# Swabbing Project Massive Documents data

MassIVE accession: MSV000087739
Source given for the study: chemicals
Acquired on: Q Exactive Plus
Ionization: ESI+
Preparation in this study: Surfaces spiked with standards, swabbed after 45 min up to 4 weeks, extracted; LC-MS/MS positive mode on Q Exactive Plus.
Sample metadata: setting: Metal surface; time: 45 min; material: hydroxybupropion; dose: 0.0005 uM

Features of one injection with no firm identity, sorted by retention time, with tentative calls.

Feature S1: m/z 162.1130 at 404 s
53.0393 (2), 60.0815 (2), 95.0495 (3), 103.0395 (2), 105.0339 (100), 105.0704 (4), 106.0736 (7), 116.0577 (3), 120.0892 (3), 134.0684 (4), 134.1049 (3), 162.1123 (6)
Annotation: Tentative composition C7H16NO3+. Much of the strong signal is not assigned to this ion.

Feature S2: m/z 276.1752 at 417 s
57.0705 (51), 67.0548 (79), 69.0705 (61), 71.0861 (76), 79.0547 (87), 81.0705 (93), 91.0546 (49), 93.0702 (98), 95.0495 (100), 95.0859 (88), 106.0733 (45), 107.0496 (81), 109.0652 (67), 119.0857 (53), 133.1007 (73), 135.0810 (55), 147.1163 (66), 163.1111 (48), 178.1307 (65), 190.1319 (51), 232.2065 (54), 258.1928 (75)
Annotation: Tentative composition C20H22N+. A better scan would help confirm this.

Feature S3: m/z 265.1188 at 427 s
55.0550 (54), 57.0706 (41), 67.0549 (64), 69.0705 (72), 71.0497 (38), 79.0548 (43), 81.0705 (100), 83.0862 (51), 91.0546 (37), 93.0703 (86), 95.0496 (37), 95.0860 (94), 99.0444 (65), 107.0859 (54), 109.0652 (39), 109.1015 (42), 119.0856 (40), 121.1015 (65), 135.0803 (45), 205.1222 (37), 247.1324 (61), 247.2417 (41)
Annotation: Composition C13H17N2O4+; not identified further. A better scan would help confirm this.
Assigned peaks: 55.0550 = C4H7+; 57.0706 = C4H9+; 67.0549 = C5H7+; 69.0705 = C5H9+; 71.0497 = C4H7O+; 79.0548 = C6H7+; 81.0705 = C6H9+; 83.0862 = C6H11+; 91.0546 = C7H7+; 93.0703 = C7H9+; 95.0496 = C6H7O+; 95.0860 = C7H11+; 99.0444 = C5H7O2+; 107.0859 = C8H11+; 109.0652 = C7H9O+; 109.1015 = C8H13+; 119.0856 = C9H11+; 135.0803 = C9H11O+

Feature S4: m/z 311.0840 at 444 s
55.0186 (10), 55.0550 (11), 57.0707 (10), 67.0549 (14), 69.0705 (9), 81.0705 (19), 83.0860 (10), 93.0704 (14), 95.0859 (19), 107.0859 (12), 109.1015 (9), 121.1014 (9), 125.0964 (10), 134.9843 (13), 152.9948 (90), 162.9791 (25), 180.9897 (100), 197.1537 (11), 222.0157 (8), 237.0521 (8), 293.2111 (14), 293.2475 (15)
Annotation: Low-mass fragments fit 109.1015 C8H13+, 107.0859 C8H11+, 95.0859 C7H11+, 93.0704 C7H9+, 83.0860 C6H11+, 81.0705 C6H9+, 69.0705 C5H9+, 67.0549 C5H7+, 57.0707 C4H9+, 55.0550 C4H7+, 55.0186 C3H3O+.

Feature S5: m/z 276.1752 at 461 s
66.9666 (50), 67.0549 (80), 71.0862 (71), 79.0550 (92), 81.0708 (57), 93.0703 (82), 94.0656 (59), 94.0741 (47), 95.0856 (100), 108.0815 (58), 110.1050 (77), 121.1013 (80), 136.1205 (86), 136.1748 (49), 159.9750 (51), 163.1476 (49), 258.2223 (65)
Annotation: Tentative composition C20H22N+. A better scan would help confirm this.
Structure candidates for C20H21N [M+H]+, most likely first: 1,4-dimethyl-N,N-diphenylcyclohexa-2,4-dien-1-amine, CC1=CCC(C)(N(c2ccccc2)c2ccccc2)C=C1 (9%); CC1=C2C=CC3C4C=CC(=C(C#N)CCCC1)C(C=C4)C23 (3%); 1,5-dimethyl-N,N-diphenylcyclohexa-2,4-dien-1-amine, CC1=CC=CC(C)(N(c2ccccc2)c2ccccc2)C1 (3%); none of these (85%)
Assigned peaks: 67.0549 = C5H7+; 71.0862 = C5H11+; 79.0550 = C6H7+; 81.0708 = C6H9+; 93.0703 = C7H9+; 94.0656 = C6H8N+; 95.0856 = C7H11+; 108.0815 = C7H10N+

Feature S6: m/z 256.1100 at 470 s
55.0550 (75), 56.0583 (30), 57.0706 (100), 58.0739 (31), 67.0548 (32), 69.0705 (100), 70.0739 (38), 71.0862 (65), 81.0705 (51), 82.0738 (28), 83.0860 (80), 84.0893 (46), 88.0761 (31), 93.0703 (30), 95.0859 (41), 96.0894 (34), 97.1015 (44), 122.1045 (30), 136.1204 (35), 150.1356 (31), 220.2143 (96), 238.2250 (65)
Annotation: Likely formula C13H18ClNO2 ([M+H]+, ion C13H19ClNO2+). A better scan would help confirm this.
Assigned peaks: 55.0550 = C4H7+; 57.0706 = C4H9+; 67.0548 = C5H7+; 69.0705 = C5H9+; 71.0862 = C5H11+; 81.0705 = C6H9+; 83.0860 = C6H11+; 88.0761 = C4H10NO+; 93.0703 = C7H9+; 95.0859 = C7H11+; 97.1015 = C7H13+

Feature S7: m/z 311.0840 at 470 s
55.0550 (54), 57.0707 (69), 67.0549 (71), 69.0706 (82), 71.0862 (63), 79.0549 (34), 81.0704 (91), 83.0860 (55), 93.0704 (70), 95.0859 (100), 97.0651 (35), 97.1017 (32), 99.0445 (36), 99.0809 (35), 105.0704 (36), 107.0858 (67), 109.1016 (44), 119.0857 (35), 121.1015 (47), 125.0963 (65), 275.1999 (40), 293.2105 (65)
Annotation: Tentative formulas, best first: C19H16ClO2+ (score 0.40, explains 90%); C18H16O3P+ (score 0.39, explains 90%). Low-mass fragments fit 119.0857 C9H11+, 109.1016 C8H13+, 107.0858 C8H11+, 105.0704 C8H9+, 97.1017 C7H13+, 95.0859 C7H11+, 93.0704 C7H9+, 83.0860 C6H11+, 81.0704 C6H9+, 79.0549 C6H7+, 71.0862 C5H11+, 69.0706 C5H9+, 67.0549 C5H7+, 57.0707 C4H9+, 55.0550 C4H7+.

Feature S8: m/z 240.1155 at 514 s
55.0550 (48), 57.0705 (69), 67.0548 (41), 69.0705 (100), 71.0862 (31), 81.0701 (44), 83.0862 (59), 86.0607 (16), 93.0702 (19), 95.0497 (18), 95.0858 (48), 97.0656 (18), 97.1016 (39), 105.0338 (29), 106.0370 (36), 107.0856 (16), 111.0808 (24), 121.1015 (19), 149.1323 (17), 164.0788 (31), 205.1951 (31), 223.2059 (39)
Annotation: Tentative composition C13H19ClNO+. A better scan would help confirm this.
Assigned peaks: 55.0550 = C4H7+; 57.0705 = C4H9+; 67.0548 = C5H7+; 69.0705 = C5H9+; 71.0862 = C5H11+; 81.0701 = C6H9+; 83.0862 = C6H11+; 86.0607 = C4H8NO+; 93.0702 = C7H9+; 95.0497 = C6H7O+; 95.0858 = C7H11+; 97.0656 = C6H9O+; 97.1016 = C7H13+; 105.0338 = C7H5O+; 107.0856 = C8H11+; 111.0808 = C7H11O+; 149.1323 = C11H17+

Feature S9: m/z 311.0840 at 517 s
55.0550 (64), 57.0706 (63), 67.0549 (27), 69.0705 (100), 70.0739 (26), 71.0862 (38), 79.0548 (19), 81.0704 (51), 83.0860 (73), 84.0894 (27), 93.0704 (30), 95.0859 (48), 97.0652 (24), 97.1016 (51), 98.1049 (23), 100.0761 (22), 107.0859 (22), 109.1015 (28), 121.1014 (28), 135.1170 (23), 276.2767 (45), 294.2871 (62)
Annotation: Low-mass fragments fit 109.1015 C8H13+, 107.0859 C8H11+, 97.1016 C7H13+, 95.0859 C7H11+, 93.0704 C7H9+, 83.0860 C6H11+, 81.0704 C6H9+, 79.0548 C6H7+, 71.0862 C5H11+, 69.0705 C5H9+, 67.0549 C5H7+, 57.0706 C4H9+, 55.0550 C4H7+.

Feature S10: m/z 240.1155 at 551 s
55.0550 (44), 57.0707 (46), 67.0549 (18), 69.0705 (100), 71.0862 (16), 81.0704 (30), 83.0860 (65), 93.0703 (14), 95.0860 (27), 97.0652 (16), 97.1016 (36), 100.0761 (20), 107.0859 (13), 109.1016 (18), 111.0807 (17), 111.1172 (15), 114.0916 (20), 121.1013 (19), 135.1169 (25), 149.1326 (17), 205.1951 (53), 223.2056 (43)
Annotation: Tentative composition C13H19ClNO+.
Assigned peaks: 55.0550 = C4H7+; 57.0707 = C4H9+; 67.0549 = C5H7+; 69.0705 = C5H9+; 71.0862 = C5H11+; 81.0704 = C6H9+; 83.0860 = C6H11+; 93.0703 = C7H9+; 95.0860 = C7H11+; 97.0652 = C6H9O+; 97.1016 = C7H13+; 100.0761 = C5H10NO+; 107.0859 = C8H11+; 109.1016 = C8H13+; 111.0807 = C7H11O+; 111.1172 = C8H15+; 114.0916 = C6H12NO+; 135.1169 = C10H15+; 149.1326 = C11H17+

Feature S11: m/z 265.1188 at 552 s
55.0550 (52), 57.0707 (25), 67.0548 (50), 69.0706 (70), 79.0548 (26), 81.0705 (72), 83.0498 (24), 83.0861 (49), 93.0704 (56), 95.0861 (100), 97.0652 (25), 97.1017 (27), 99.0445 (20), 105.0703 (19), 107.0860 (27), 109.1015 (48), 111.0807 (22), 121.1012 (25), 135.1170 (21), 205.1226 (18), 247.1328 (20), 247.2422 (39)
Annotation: Composition C13H17N2O4+; not identified further. A better scan would help confirm this.
Assigned peaks: 55.0550 = C4H7+; 57.0707 = C4H9+; 67.0548 = C5H7+; 69.0706 = C5H9+; 79.0548 = C6H7+; 81.0705 = C6H9+; 83.0498 = C5H7O+; 83.0861 = C6H11+; 93.0704 = C7H9+; 95.0861 = C7H11+; 97.0652 = C6H9O+; 97.1017 = C7H13+; 99.0445 = C5H7O2+; 105.0703 = C8H9+; 107.0860 = C8H11+; 109.1015 = C8H13+; 111.0807 = C7H11O+; 135.1170 = C10H15+

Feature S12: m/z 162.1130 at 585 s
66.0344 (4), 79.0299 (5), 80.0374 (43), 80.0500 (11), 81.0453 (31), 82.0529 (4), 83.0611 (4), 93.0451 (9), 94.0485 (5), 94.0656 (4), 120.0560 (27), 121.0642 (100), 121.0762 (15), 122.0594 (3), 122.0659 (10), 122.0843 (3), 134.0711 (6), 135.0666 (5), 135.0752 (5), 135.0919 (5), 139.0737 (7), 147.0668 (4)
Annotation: Composition C7H16NO3+; not identified further. A better scan would help confirm this. Much of the strong signal is not assigned to this ion.

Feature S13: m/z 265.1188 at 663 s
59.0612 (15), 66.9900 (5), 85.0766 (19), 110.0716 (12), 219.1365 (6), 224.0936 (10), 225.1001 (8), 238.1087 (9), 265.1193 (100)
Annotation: Tentative composition C13H17N2O4+. A better scan would help confirm this.
Assigned peaks: 59.0612 = C2H7N2+; 85.0766 = C4H9N2+; 224.0936 = C11H14NO4+; 225.1001 = C11H15NO4+•; 238.1087 = C12H16NO4+; 265.1193 = C13H17N2O4+ precursor

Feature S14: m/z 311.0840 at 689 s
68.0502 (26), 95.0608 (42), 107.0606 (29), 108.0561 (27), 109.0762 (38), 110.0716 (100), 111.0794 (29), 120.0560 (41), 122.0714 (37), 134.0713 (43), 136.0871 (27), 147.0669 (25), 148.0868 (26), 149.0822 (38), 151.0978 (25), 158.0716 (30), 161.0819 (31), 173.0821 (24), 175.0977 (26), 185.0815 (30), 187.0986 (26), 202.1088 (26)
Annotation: Low-mass fragments fit 109.0762 C6H9N2+, 95.0608 C5H7N2+, 68.0502 C4H6N+.

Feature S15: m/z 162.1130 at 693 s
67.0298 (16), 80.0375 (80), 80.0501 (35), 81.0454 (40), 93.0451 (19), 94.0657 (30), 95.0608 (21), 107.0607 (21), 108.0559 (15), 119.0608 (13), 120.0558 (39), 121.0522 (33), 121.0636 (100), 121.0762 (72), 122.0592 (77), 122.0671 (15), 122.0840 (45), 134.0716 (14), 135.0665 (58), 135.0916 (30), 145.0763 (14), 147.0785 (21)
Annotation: Tentative composition C7H16NO3+. This spectrum alone may not be enough to confirm it. Much of the strong signal is not assigned to this ion.
